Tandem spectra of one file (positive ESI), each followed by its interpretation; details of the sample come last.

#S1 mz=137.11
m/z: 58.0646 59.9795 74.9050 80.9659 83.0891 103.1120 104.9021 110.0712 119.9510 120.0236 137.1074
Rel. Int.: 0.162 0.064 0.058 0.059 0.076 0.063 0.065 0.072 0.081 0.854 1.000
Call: Formula: undetermined. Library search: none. RT 651 s.

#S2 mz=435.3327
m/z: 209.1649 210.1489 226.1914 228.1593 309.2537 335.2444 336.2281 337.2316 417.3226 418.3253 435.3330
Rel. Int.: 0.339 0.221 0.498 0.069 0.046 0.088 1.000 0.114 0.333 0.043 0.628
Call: Formula: undetermined. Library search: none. RT 652 s.

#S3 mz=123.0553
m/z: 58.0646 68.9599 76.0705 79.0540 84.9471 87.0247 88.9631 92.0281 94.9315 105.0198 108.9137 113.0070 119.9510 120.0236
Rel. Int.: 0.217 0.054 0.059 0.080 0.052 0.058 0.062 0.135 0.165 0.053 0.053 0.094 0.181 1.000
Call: Small ions: 79.0540 C6H7+, 58.0646 C3H8N+. Formula: undetermined. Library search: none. RT 658 s.

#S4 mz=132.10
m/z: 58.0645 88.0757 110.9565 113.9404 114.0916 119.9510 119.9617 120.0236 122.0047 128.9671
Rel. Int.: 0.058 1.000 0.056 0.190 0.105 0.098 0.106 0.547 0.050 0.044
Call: Small ions: 88.0757 C4H10NO+, 58.0645 C3H8N+. Formula: undetermined. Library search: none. RT 662 s.

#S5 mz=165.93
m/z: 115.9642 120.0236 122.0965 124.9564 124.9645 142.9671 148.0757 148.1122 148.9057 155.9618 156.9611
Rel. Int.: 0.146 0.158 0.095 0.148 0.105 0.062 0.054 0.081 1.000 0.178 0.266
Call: Formula: undetermined. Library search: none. RT 666 s.

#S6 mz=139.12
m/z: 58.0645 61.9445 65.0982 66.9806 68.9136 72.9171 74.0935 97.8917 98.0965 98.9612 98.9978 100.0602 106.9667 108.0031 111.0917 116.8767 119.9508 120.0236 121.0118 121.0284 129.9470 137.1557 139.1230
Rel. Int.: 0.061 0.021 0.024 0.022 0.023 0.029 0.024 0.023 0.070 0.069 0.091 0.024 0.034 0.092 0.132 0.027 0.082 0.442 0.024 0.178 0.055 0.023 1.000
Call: Small ions: 58.0645 C3H8N+. Formula: undetermined. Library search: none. RT 670 s.

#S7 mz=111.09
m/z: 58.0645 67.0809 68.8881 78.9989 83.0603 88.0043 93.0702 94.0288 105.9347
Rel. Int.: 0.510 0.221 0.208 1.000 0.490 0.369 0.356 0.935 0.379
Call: Small ions: 83.0603 C4H7N2+, 58.0645 C3H8N+. Formula: undetermined. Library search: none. RT 678 s.

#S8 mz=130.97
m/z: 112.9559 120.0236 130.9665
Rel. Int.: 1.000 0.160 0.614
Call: Likely inorganic or metal-containing ion. (p = 0.80). RT 678 s.

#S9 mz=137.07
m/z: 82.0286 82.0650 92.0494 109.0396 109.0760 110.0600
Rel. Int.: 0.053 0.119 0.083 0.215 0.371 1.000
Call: Small ions: 109.0760 C6H9N2+, 109.0396 C5H5N2O+, 92.0494 C6H6N+, 82.0650 C5H8N+, 82.0286 C4H4NO+. Formula: undetermined. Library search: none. RT 685 s.

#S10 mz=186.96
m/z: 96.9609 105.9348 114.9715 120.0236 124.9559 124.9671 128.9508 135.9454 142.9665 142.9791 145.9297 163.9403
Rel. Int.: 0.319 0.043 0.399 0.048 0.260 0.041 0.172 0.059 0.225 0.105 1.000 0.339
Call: Likely inorganic or metal-containing ion. (p = 0.80). RT 710 s.

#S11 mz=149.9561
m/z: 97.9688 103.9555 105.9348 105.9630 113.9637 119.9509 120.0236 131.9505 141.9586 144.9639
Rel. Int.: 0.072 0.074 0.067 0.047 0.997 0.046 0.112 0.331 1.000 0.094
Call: Likely inorganic or metal-containing ion. (p = 0.80). RT 720 s.

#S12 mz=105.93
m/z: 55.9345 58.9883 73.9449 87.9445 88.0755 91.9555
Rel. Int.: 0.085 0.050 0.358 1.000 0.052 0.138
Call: Likely inorganic or metal-containing ion. (p = 0.80). RT 727 s.

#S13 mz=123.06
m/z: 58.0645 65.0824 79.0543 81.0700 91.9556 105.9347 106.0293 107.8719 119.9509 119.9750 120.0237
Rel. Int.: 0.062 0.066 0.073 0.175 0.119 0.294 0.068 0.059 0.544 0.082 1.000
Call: Small ions: 58.0645 C3H8N+. Formula: undetermined. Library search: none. RT 743 s.

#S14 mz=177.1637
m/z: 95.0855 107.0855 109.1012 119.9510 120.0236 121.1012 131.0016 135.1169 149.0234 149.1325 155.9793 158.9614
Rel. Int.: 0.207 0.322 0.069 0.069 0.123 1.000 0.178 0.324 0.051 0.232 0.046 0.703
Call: Small ions: 149.1325 C11H17+, 135.1169 C10H15+, 121.1012 C9H13+, 109.1012 C8H13+, 107.0855 C8H11+, 95.0855 C7H11+. Formula: undetermined. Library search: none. RT 751 s.

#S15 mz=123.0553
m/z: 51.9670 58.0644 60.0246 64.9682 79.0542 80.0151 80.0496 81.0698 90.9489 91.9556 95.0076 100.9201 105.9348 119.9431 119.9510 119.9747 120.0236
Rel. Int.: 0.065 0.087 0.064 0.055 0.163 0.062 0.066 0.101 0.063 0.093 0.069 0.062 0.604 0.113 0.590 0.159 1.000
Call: Small ions: 80.0496 C5H6N+, 79.0542 C6H7+, 58.0644 C3H8N+. Formula: undetermined. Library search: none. RT 774 s.

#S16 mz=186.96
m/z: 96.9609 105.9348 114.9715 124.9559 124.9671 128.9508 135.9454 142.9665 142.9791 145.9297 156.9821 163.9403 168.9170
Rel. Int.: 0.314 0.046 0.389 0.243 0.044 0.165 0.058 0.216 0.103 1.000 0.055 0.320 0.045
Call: Likely inorganic or metal-containing ion. (p = 0.80). RT 782 s.

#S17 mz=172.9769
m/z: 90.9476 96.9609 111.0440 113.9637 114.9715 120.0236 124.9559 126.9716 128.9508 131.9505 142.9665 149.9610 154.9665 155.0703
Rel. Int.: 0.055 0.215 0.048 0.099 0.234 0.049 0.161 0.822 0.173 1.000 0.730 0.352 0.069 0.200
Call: Probably not a sample metabolite as such: iron adduct ion, FeC4H7NO3+. (p = 0.94). RT 787 s.

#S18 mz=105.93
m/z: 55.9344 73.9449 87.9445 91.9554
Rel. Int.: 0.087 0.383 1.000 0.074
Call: Likely inorganic or metal-containing ion. (p = 0.80). RT 793 s.

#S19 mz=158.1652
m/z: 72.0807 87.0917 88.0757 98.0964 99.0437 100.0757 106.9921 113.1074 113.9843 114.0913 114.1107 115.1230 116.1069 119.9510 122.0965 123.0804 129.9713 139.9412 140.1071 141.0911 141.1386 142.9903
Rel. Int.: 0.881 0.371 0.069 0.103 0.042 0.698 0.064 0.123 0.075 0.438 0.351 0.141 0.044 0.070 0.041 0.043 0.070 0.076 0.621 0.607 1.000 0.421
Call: Small ions: 141.1386 C8H17N2+, 115.1230 C6H15N2+, 113.1074 C6H13N2+, 98.0964 C6H12N+, 87.0917 C4H11N2+, 72.0807 C4H10N+. Formula: undetermined. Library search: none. RT 849 s.

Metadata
Source given for the study: environmental samples
Acquired on: LTQ Orbitrap Velos Pro
Treatment: DBNPA biocide
Microcosm type: abiotic
Time: day 21
Material: stream water
Health: hydraulic fracturing unimpacted
Setting: West Elk stream
Title: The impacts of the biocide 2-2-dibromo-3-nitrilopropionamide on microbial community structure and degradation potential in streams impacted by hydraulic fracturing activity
